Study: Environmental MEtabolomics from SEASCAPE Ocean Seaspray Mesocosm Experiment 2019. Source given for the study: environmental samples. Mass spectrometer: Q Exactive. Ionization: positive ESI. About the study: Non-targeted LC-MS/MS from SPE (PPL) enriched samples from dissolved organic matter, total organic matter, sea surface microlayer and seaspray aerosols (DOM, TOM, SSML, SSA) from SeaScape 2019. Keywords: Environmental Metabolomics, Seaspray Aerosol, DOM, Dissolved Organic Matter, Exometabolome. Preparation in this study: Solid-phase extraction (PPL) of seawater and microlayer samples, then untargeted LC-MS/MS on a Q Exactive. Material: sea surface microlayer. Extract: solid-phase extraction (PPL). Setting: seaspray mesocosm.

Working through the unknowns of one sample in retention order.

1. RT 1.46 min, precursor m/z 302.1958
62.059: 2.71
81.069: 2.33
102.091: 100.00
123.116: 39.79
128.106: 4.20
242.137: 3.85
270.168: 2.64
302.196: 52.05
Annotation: [M+H]+ of C15H27NO5; best candidate, uncertain: CC1(C)CC(OC(=O)CCC(=O)O)CC(C)(C)N1CCO. Confidence 0.64.
Possible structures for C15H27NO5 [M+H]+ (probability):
  CC1(C)CC(OC(=O)CCC(=O)O)CC(C)(C)N1CCO, p=64%
  CC1(C)CC(O)CC(C)(C)N1CCOC(=O)CCC(=O)O, p=5%
  CCON1C(C)(C)CC(OC(=O)CCC(=O)O)CC1(C)C, p=4%
  CC(O)N1C(C)(C)CC(OC(=O)CCC(=O)O)CC1(C)C, p=3%
  none of these, p=24%
Peak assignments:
  102.091 C5H12NO+
  123.116 C9H15+ (C6H13NO5 lost)
  128.106 C7H14NO+ (C8H14O4 lost)
  302.196 precursor

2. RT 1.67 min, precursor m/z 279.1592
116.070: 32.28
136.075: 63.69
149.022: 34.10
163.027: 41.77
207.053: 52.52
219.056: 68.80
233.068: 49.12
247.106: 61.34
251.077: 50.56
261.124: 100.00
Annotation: The ion is C16H23O4+. This scan alone may not settle the call.

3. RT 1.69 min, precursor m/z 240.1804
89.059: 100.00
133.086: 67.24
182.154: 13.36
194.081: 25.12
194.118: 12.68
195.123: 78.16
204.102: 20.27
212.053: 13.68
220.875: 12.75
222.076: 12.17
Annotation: The ion is C10H26NO5+. This scan alone may not settle the call.

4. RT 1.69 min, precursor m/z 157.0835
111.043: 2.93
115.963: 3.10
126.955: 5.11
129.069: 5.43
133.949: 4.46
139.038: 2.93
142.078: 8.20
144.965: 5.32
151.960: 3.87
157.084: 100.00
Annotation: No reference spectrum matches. No confident formula.

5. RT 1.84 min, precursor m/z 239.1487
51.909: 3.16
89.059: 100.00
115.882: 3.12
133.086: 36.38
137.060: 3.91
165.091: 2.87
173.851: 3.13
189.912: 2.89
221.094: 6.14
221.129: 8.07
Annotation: Likely pentaethylene glycol, OCCOCCOCCOCCOCCO (C10H22O6, [M+H]+). Likely class: Organooxygen compounds. This scan alone may not settle the call. Confidence 0.71.
Possible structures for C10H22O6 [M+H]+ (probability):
  pentaethylene glycol, OCCOCCOCCOCCOCCO, p=71%
  none of these, p=29%
Peak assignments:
  89.059 C4H9O2+ from *CCOCCO
  133.086 C6H13O3+ from *CCOCCOCCO

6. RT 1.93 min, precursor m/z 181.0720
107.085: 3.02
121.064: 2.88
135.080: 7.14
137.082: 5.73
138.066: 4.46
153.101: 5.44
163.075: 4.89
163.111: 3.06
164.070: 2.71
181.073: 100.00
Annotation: The ion is C7H9N4O2+.

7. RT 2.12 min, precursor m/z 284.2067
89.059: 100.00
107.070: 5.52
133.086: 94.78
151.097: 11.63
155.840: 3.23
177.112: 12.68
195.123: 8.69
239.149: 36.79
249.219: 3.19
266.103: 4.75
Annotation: [M+NH4]+ of C12H26O6; best candidate, uncertain: 3,6,9,12,15-Pentaoxaheptadecan-1-ol, CCOCCOCCOCCOCCOCCO. Likely class: Organooxygen compounds. Confidence 0.53.
Possible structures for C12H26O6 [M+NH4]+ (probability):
  3,6,9,12,15-Pentaoxaheptadecan-1-ol, CCOCCOCCOCCOCCOCCO, p=53%
  none of these, p=47%
Peak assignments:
  89.059 C4H9O2+ (C8H21NO4 lost)
  107.070 C4H11O3+ (C8H19NO3 lost)
  133.086 C6H13O3+ (C6H17NO3 lost)
  151.097 C6H15O4+ (C6H15NO2 lost)
  195.123 C8H19O5+ (C4H11NO lost)
  239.149 C10H23O6+ (C2H7N lost)

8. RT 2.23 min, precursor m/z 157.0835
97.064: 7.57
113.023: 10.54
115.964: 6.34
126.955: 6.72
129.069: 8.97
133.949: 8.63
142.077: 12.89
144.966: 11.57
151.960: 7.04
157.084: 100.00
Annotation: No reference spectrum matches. No confident formula. Fragments with one fitting formula: 113.023 C5H5O3+, 97.064 C6H9O+.

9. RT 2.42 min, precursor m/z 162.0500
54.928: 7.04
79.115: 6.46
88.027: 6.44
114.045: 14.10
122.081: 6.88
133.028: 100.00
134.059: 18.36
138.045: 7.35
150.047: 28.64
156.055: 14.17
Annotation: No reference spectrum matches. No confident formula.

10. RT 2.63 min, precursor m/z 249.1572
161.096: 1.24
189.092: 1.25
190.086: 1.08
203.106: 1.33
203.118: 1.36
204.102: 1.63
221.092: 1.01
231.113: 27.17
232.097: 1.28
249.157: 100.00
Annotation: The ion is C12H22N2NaO2+. Another ion of the same compound would help confirm this.

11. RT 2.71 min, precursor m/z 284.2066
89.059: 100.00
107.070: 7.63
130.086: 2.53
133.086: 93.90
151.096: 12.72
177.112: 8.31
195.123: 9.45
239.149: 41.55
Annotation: [M+NH4]+ of C12H26O6; best candidate, uncertain: 3,6,9,12,15-Pentaoxaheptadecan-1-ol, CCOCCOCCOCCOCCOCCO. Likely class: Organooxygen compounds. Confidence 0.54.
Possible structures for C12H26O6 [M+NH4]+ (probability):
  3,6,9,12,15-Pentaoxaheptadecan-1-ol, CCOCCOCCOCCOCCOCCO, p=54%
  none of these, p=46%
Peak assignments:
  89.059 C4H9O2+ (C8H21NO4 lost)
  107.070 C4H11O3+ (C8H19NO3 lost)
  133.086 C6H13O3+ (C6H17NO3 lost)
  151.096 C6H15O4+ (C6H15NO2 lost)
  195.123 C8H19O5+ (C4H11NO lost)
  239.149 C10H23O6+ (C2H7N lost)

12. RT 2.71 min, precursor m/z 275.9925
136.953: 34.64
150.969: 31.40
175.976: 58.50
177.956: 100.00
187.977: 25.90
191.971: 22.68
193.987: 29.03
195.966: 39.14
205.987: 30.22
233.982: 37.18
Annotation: Likely inorganic or metal-containing ion. Confidence 0.80.

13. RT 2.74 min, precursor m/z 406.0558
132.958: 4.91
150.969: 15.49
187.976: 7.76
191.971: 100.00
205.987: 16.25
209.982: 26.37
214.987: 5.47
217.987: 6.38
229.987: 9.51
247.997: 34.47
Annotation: Likely inorganic or metal-containing ion. Confidence 0.80.

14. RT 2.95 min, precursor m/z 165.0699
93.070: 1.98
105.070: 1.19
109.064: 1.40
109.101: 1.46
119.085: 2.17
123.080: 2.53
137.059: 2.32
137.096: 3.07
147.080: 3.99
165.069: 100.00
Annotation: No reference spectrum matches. No confident formula.

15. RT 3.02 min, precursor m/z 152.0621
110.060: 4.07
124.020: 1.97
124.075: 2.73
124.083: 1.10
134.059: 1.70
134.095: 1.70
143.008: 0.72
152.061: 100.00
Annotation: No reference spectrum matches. No confident formula.

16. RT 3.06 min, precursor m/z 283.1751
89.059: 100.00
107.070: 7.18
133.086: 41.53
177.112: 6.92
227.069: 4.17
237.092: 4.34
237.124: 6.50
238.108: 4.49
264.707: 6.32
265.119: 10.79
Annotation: Tentative composition C12H27O7+. This scan alone may not settle the call. Confidence 0.78.
Possible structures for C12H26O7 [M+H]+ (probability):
  Hexaethylene glycol, OCCOCCOCCOCCOCCOCCO, p=31%
  none of these, p=69%
Peak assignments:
  89.059 C4H9O2+ (C8H18O5 lost)
  107.070 C4H11O3+ (C8H16O4 lost)
  133.086 C6H13O3+ (C6H14O4 lost)
  177.112 C8H17O4+ (C4H10O3 lost)

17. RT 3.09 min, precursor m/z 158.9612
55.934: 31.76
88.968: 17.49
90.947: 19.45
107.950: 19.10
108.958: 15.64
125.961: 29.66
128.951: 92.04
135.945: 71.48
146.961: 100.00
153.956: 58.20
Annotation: Likely inorganic or metal-containing ion. Confidence 0.80.

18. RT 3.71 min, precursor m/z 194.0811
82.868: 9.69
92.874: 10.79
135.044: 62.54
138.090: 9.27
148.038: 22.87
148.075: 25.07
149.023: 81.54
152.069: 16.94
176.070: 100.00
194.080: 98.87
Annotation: Likely formula C10H11NO3 ([M+H]+, ion C10H12NO3+). Confidence 0.89.
Possible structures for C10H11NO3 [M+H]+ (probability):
  2-(dimethylcarbamoyl)benzoic acid, CN(C)C(=O)c1ccccc1C(=O)O, p=10%
  2-(ethylcarbamoyl)benzoic acid, CCNC(=O)c1ccccc1C(=O)O (in silico), p=7%
  none of these, p=83%
Peak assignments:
  135.044 C8H7O2+ (C2H5NO lost)
  138.090 C8H12NO+ (C2O2 lost)
  148.075 C9H10NO+ (CH2O2 lost)
  149.023 C8H5O3+ (C2H7N lost)
  152.069 C8H10NO2+ (C2H2O lost)
  176.070 C10H10NO2+ (H2O lost)
  194.080 precursor

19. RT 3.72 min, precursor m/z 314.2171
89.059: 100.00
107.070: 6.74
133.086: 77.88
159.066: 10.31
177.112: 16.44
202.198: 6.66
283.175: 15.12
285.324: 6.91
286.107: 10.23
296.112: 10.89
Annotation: Likely formula C13H28O7 ([M+NH4]+, ion C13H32NO7+). Confidence 0.81.
Possible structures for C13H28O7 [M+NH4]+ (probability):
  hexaethylene glycol monomethyl ether, COCCOCCOCCOCCOCCOCCO, p=46%
  none of these, p=54%
Peak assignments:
  89.059 C4H9O2+
  107.070 C4H11O3+
  133.086 C6H13O3+ (C7H19NO4 lost)
  159.066 C7H11O4+ (C6H21NO3 lost)
  283.175 C12H27O7+ (CH5N lost)

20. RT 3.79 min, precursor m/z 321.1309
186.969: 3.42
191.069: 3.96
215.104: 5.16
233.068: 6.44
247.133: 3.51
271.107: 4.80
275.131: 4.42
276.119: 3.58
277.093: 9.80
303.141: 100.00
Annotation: The ion is C12H26KO7+. Another ion of the same compound would help confirm this. Much of the strong signal is not assigned to this ion.

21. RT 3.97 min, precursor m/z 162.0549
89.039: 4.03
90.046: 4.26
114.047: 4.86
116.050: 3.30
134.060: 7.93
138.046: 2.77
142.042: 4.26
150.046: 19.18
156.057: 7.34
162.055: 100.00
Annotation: Tentative composition C9H8NO2+.

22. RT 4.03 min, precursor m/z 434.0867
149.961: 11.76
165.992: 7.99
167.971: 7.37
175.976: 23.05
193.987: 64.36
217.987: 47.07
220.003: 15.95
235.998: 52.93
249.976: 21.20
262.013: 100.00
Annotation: Reads as iron adduct ion (FeC16H26O10+). Confidence 0.83.

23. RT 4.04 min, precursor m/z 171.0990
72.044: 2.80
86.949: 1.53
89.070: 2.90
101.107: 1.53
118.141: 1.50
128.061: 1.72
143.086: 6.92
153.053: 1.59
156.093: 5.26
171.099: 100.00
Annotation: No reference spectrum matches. No confident formula. Fragments with one fitting formula: 101.107 C5H13N2+.

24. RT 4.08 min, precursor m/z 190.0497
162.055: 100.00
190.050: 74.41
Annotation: Likely formula C10H7NO3 ([M+H]+, ion C10H8NO3+). This scan alone may not settle the call. Confidence 0.85.
Possible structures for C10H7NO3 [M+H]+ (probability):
  Kynurenic acid, O=C(O)c1cc(=O)c2ccccc2[nH]1, p=39%
  (8-hydroxyquinolin-2-yl) formate, O=COc1ccc2cccc(O)c2n1, p=9%
  8-hydroxy-2-methylquinoline-5,6-dione, Cc1ccc2c(n1)C(O)=CC(=O)C2=O, p=4%
  none of these, p=48%
Peak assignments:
  162.055 C9H8NO2+ (CO lost)
  190.050 precursor

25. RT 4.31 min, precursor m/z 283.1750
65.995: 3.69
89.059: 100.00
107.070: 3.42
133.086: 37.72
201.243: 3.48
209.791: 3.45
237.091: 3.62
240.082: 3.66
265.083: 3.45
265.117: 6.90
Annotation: [M+H]+ of C12H26O7; best candidate, uncertain: Hexaethylene glycol, OCCOCCOCCOCCOCCOCCO. Likely class: Organooxygen compounds. This scan alone may not settle the call. Confidence 0.52.
Possible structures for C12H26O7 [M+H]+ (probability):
  Hexaethylene glycol, OCCOCCOCCOCCOCCOCCO, p=52%
  COC(COCCOCCOCCOCCO)OC, p=3%
  none of these, p=45%
Peak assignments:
  89.059 C4H9O2+ (C8H18O5 lost)
  133.086 C6H13O3+ (C6H14O4 lost)

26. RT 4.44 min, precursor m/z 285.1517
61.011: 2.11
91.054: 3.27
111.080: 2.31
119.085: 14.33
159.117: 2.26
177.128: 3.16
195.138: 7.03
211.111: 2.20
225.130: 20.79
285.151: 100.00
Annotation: Tentative composition C15H25O3S+. This scan alone may not settle the call. Confidence 0.83.
Peak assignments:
  61.011 C2H5S+
  91.054 C7H7+ (C8H18O3S lost)
  111.080 C7H11O+ (C8H14O2S lost)
  119.085 C9H11+ (C6H14O3S lost)
  159.117 C12H15+ (C3H10O3S lost)
  177.128 C12H17O+ (C3H8O2S lost)
  195.138 C12H19O2+ (C3H6OS lost)
  225.130 C13H21OS+ (C2H4O2 lost)
  285.151 precursor

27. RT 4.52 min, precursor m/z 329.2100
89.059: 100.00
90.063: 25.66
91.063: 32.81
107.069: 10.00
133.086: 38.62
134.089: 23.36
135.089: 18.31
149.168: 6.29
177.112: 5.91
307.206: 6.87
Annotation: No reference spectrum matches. No confident formula. Fragments with one fitting formula: 133.086 C6H13O3+, 89.059 C4H9O2+. Commonly read as 133.086 (polyethylene glycol unit), 89.059 (polyethylene glycol unit), though other structures fit.

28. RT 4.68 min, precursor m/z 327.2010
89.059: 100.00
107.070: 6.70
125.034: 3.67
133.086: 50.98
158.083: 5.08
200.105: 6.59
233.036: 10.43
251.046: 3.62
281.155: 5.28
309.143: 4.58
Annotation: Likely heptaethylene glycol, OCCOCCOCCOCCOCCOCCOCCO (C14H30O8, [M+H]+). Likely class: Organooxygen compounds. Confidence 0.89.
Possible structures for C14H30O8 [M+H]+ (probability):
  heptaethylene glycol, OCCOCCOCCOCCOCCOCCOCCO, p=89%
  none of these, p=11%
Peak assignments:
  89.059 C4H9O2+ from *CCOCCO
  107.070 C4H11O3+ from *OCCOCCO
  133.086 C6H13O3+ from *CCOCCOCCO

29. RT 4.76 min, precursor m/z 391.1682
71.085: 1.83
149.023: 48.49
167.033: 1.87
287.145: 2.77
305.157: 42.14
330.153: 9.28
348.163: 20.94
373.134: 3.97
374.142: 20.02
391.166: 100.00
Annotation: Tentative composition C14H28N2NaO9+. Another ion of the same compound would help confirm this. Confidence 0.76.
Peak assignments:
  149.023 C8H5O3+
  287.145 C9H23N2O8+ (C5H5NaO lost)
  305.157 C12H26NaO7+ (C2H2N2O2 lost)
  330.153 C13H25NNaO7+ (CH3NO2 lost)
  348.163 C13H27NNaO8+ (HNCO lost)
  374.142 C14H25NNaO9+ (NH3 lost)
  391.166 precursor

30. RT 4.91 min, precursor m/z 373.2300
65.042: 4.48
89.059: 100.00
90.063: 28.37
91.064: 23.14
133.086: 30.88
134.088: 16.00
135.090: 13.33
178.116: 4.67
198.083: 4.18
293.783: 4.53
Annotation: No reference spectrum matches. No confident formula. Fragments with one fitting formula: 133.086 C6H13O3+, 89.059 C4H9O2+. Commonly read as 133.086 (polyethylene glycol unit), 89.059 (polyethylene glycol unit), though other structures fit.
